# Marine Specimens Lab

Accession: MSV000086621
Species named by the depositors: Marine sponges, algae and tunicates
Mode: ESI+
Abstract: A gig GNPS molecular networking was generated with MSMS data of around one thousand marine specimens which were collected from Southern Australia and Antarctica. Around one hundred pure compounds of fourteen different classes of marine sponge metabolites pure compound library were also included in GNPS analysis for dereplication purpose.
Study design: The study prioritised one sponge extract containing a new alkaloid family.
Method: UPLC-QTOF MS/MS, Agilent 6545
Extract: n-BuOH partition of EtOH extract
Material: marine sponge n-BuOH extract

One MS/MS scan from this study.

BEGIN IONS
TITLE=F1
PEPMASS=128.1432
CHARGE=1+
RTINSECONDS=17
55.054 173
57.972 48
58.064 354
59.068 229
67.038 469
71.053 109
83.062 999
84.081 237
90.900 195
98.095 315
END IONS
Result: Fragments: 98.095 C6H12N+, 84.081 C5H10N+, 58.064 C3H8N+, 55.054 C4H7+. C8H18N+; most likely C8H17N as [M+H]+. No structure assigned. Some main peaks are unassigned, so the spectrum may be mixed.
